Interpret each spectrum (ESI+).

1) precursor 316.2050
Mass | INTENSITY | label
105.069 | 107 | C8H9+
106.069 | 78 | 
113.029 | 94 | 
131.086 | 100 | C10H11+
133.065 | 88 | 
134.096 | 88 | C9H12N+
144.041 | 60 | 
157.100 | 94 | C12H13+
173.137 | 62 | 
184.114 | 63 | C13H14N+
191.100 | 65 | 
196.107 | 65 | 
211.147 | 76 | C16H19+
244.189 | 85 | 
246.126 | 1000 | C18H16N+ loss of C5H10
247.127 | 218 | 
248.155 | 100 | 
262.172 | 68 | 
266.905 | 73 | 
309.179 | 77 | 
313.255 | 84 | 
314.259 | 457 | 
Result: Best ion formula, uncertain: C23H26N+. Elutes at 289 s.

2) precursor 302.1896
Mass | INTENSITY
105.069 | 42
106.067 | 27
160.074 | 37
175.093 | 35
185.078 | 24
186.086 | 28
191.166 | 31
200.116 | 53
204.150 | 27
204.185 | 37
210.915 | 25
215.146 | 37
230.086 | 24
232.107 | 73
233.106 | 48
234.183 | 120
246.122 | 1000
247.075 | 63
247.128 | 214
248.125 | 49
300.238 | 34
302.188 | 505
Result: Best ion formula, uncertain: C22H24N+. This scan alone may not settle the call. Some main peaks are unassigned, so the spectrum may be mixed. Elutes at 277 s.

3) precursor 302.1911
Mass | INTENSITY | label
105.044 | 24 | 
105.070 | 29 | 
119.039 | 24 | 
119.087 | 39 | 
129.022 | 28 | 
145.064 | 23 | 
145.104 | 32 | 
171.119 | 23 | 
182.107 | 26 | 
200.108 | 25 | 
211.144 | 24 | 
216.103 | 35 | 
221.117 | 39 | 
230.149 | 28 | 
232.050 | 37 | 
232.111 | 1000 | C17H14N+ loss of C5H10
233.113 | 132 | 
234.111 | 41 | 
247.127 | 53 | 
261.145 | 29 | 
300.273 | 25 | 
302.191 | 609 | C22H24N+ (precursor)
Result: Best ion formula, uncertain: C22H24N+. This scan alone may not settle the call. Elutes at 288 s.

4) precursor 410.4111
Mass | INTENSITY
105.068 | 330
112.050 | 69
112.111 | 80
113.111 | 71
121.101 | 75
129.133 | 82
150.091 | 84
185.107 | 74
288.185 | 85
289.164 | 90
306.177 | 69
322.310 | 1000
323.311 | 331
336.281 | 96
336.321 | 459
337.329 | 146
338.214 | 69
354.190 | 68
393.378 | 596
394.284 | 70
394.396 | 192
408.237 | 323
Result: Small ions: 121.101 C9H13+, 112.111 C7H14N+. Elutes at 303 s.

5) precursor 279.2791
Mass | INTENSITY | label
110.082 | 22 | 
124.098 | 29 | 
138.108 | 13 | 
139.122 | 48 | C8H15N2+
153.137 | 124 | C9H17N2+
154.141 | 9 | 
165.136 | 12 | 
167.153 | 14 | 
180.160 | 53 | 
191.086 | 10 | 
196.210 | 10 | 
207.185 | 11 | 
209.201 | 132 | C13H25N2+ loss of C5H10
210.202 | 23 | 
212.153 | 21 | 
221.197 | 18 | 
223.217 | 374 | C14H27N2+ loss of C4H8
224.143 | 9 | 
224.218 | 65 | 
226.157 | 64 | 
277.263 | 25 | 
279.279 | 1000 | C18H35N2+ (precursor)
Result: Best ion formula, uncertain: C18H35N2+. Elutes at 289 s.
Structure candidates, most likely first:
  1-butyl-2-hexyl-3-pentylimidazol-3-ium, CCCCCCc1n(CCCC)cc[n+]1CCCCC as [M]+: 0.18
  2,4,5-tripentyl-1H-imidazole, CCCCCc1nc(CCCCC)c(CCCCC)[nH]1 as [M+H]+: 0.03
  none of these: 0.79

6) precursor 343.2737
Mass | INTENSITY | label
103.048 | 16 | 
107.048 | 9 | 
121.063 | 304 | 
122.068 | 23 | 
123.090 | 10 | 
124.100 | 18 | 
138.089 | 10 | 
143.062 | 9 | 
153.138 | 60 | C9H17N2+
154.140 | 14 | 
221.210 | 12 | 
223.216 | 725 | C14H27N2+
224.221 | 91 | 
233.024 | 9 | 
244.161 | 10 | 
254.156 | 10 | 
273.158 | 11 | 
273.181 | 26 | 
327.072 | 10 | 
341.223 | 12 | 
341.265 | 8 | 
343.273 | 1000 | C22H35N2O+ (precursor)
Result: Best ion formula, uncertain: C22H35N2O+. Elutes at 268 s.

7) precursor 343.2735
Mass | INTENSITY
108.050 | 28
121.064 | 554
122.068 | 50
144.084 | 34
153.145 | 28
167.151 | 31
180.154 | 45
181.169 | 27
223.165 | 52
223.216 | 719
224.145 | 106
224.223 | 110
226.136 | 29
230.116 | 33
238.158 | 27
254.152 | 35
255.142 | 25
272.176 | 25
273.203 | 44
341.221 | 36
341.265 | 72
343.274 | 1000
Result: Candidate ion formulas, none certain: C22H35N2O+ (score 0.37, explains 43%). Elutes at 270 s.

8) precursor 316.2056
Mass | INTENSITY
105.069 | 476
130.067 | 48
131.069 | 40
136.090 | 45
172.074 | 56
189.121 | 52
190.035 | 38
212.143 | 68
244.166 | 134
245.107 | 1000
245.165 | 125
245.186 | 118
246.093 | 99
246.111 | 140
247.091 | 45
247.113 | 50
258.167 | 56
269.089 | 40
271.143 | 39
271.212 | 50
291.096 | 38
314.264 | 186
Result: Best ion formula, uncertain: C23H26N+. Some main peaks are unassigned, so the spectrum may be mixed. Elutes at 278 s.

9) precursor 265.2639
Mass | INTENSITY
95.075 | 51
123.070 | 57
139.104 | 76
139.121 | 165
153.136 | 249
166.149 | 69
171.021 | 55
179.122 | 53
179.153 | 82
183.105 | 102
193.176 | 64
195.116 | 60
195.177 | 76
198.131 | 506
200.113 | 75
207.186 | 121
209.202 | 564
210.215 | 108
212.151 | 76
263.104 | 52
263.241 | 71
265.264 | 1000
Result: Mass differences fit C4H8 to 209.202. Elutes at 269 s.

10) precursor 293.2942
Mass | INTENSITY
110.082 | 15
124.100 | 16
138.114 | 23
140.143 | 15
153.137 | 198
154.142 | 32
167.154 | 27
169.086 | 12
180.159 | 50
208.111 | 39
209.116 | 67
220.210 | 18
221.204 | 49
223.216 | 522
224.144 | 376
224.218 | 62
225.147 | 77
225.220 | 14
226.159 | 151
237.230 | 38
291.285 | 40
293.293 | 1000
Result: Ion C19H37N2+, likely [M]+ of C19H37N2; structure open. Elutes at 301 s.

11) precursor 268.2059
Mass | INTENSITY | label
96.074 | 27 | 
105.069 | 20 | 
118.053 | 19 | 
137.041 | 18 | 
156.076 | 36 | 
168.146 | 17 | 
172.103 | 26 | 
175.038 | 17 | 
182.096 | 37 | 
183.089 | 30 | 
183.107 | 48 | 
194.186 | 17 | 
198.127 | 1000 | C14H16N+ loss of C5H10
199.061 | 25 | 
199.131 | 111 | 
201.138 | 152 | 
202.022 | 24 | 
210.159 | 17 | 
212.142 | 40 | 
221.100 | 19 | 
266.261 | 33 | 
268.205 | 524 | C19H26N+ (precursor)
Result: Best ion formula, uncertain: C19H26N+. Elutes at 271 s.

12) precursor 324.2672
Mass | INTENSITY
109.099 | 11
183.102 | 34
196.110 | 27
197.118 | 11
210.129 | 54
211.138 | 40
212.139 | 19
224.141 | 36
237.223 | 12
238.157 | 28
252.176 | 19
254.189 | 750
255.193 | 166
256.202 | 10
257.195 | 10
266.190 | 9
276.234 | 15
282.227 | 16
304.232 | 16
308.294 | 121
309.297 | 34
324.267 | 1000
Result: Candidate ion formulas, none certain: C23H34N+ (score 0.46, explains 39%). Elutes at 315 s.

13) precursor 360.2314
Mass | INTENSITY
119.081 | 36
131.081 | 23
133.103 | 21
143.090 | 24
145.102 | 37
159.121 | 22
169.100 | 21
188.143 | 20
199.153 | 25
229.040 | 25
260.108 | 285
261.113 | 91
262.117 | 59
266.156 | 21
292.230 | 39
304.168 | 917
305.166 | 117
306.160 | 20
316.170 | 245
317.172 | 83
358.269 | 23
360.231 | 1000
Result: Candidate ion formulas, none certain: C25H30NO+ (score 0.88, explains 56%). Assuming C25H30NO+: assigned ions: 316.170 C22H22NO+, 304.168 C21H22NO+, 260.108 C18H14NO+, 145.102 C11H13+. Mass differences fit C4H8 to 304.168. Elutes at 285 s.

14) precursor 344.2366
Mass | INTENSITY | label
188.088 | 11 | 
218.195 | 12 | 
244.114 | 132 | C18H14N+
245.116 | 55 | 
246.130 | 20 | 
258.127 | 26 | 
274.155 | 30 | 
288.174 | 1000 | C21H22N+ loss of C4H8
289.178 | 208 | 
290.172 | 29 | 
327.057 | 11 | 
344.235 | 429 | C25H30N+ (precursor)
Result: Best ion formula, uncertain: C25H30N+. Elutes at 308 s.

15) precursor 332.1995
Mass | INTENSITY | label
105.066 | 17 | 
119.087 | 17 | 
157.084 | 24 | 
165.126 | 17 | 
174.057 | 18 | 
204.150 | 23 | 
217.136 | 40 | 
222.182 | 30 | 
231.138 | 23 | 
260.175 | 47 | 
261.185 | 28 | 
261.959 | 16 | 
262.121 | 1000 | C18H16NO+ loss of C5H10
263.122 | 181 | 
264.145 | 21 | 
273.188 | 20 | 
274.157 | 17 | 
274.197 | 31 | 
275.202 | 24 | 
278.229 | 16 | 
330.262 | 78 | 
332.199 | 475 | C23H26NO+ (precursor)
Result: Tentatively Murrayazoline, Cc1cc2c3ccccc3n3c2c2c1OC1(C)CCC(C2C1)C3(C)C (C23H25NO, [M+H]+). Elutes at 268 s.
Structure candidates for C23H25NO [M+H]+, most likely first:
  Murrayazoline, Cc1cc2c3ccccc3n3c2c2c1OC1(C)CCC(C2C1)C3(C)C: 0.54
  none of these: 0.46

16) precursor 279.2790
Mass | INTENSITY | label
105.066 | 26 | 
124.098 | 33 | 
139.123 | 42 | C8H15N2+
153.138 | 335 | C9H17N2+
154.143 | 31 | 
180.160 | 30 | 
191.085 | 38 | 
196.194 | 28 | 
207.184 | 32 | C13H23N2+ loss of C5H12
208.113 | 96 | 
209.120 | 132 | 
209.200 | 436 | C13H25N2+ loss of C5H10
210.123 | 50 | 
210.209 | 26 | 
212.140 | 48 | 
221.200 | 46 | C14H25N2+ loss of C4H10
223.218 | 255 | C14H27N2+ loss of C4H8
224.142 | 486 | 
224.220 | 51 | 
225.142 | 56 | 
277.268 | 47 | 
279.278 | 1000 | C18H35N2+ (precursor)
Result: Best ion formula, uncertain: C18H35N2+. Elutes at 286 s.
Structure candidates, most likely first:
  1-butyl-2-hexyl-3-pentylimidazol-3-ium, CCCCCCc1n(CCCC)cc[n+]1CCCCC as [M]+: 0.18
  2,4,5-tripentyl-1H-imidazole, CCCCCc1nc(CCCCC)c(CCCCC)[nH]1 as [M+H]+: 0.03
  none of these: 0.79

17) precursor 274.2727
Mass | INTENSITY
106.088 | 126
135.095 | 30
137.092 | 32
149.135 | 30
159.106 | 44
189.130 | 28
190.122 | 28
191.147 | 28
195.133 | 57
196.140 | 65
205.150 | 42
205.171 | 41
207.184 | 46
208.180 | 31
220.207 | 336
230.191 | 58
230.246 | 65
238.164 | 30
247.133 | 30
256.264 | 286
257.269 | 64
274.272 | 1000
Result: Best ion formula, uncertain: C16H36NO2+. Elutes at 284 s.

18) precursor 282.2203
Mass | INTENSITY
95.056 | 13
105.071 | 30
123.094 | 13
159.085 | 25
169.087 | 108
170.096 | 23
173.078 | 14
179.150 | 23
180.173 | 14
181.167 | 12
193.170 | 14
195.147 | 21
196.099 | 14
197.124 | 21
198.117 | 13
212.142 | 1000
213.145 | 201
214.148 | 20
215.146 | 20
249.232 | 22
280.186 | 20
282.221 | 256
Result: Candidate ion formulas, none certain: C20H28N+ (score 0.83, explains 43%). Top candidate: [M+H]+ of C20H27N. Elutes at 274 s.

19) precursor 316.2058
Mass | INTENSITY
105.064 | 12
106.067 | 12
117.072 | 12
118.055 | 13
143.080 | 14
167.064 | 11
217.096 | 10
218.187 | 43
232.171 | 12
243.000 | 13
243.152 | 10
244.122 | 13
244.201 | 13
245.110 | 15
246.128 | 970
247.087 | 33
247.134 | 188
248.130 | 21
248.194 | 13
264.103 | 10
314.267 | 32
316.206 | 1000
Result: Candidate ion formulas, none certain: C23H26N+ (score 0.77, explains 42%). Elutes at 294 s.

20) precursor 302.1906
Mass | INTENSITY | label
116.070 | 13 | 
117.053 | 13 | 
146.062 | 15 | 
172.042 | 15 | 
172.108 | 13 | 
187.133 | 18 | 
201.068 | 12 | 
219.166 | 14 | 
229.076 | 17 | 
232.032 | 29 | 
232.113 | 1000 | C17H14N+ loss of C5H10
232.171 | 14 | 
233.115 | 130 | 
234.125 | 26 | 
234.179 | 75 | 
235.121 | 20 | 
244.153 | 19 | 
247.121 | 16 | 
286.094 | 14 | 
300.173 | 13 | 
300.245 | 12 | 
302.188 | 281 | C22H24N+ (precursor)
Result: Best ion formula, uncertain: C22H24N+. This scan alone may not settle the call. Elutes at 283 s.

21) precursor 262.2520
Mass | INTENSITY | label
95.042 | 28 | 
95.053 | 30 | 
103.050 | 34 | 
135.113 | 43 | 
139.090 | 39 | 
139.120 | 55 | 
153.145 | 38 | 
172.075 | 31 | 
173.135 | 29 | 
175.098 | 36 | 
176.143 | 74 | C12H18N+ loss of C6H14
177.153 | 29 | 
185.979 | 29 | 
186.084 | 30 | 
190.165 | 58 | 
191.160 | 33 | 
192.174 | 854 | C13H22N+ loss of C5H10
193.180 | 147 | 
195.184 | 118 | 
206.187 | 77 | 
209.197 | 142 | 
262.250 | 1000 | C18H32N+ (precursor)
Result: Best ion formula, uncertain: C18H32N+. Elutes at 295 s.

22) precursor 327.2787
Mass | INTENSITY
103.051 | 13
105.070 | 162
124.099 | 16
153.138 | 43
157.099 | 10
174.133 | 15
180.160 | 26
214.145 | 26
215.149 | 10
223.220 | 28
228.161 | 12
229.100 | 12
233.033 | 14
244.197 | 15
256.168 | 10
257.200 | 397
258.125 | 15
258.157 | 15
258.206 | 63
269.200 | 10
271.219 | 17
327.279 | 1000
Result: Candidate ion formulas, none certain: C22H35N2+ (score 0.65, explains 61%). Assuming C22H35N2+: main product ions: 271.219 C18H27N2+, 257.200 C17H25N2+, 153.138 C9H17N2+, 105.070 C8H9+. Elutes at 299 s.

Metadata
Source given for the study: animalia
Mass spectrometer: maXis
Preparation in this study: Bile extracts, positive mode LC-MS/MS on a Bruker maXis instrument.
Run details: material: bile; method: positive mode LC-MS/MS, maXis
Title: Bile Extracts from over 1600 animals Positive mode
Keywords: Bile Acids, Animals, Bile Salts
Accession: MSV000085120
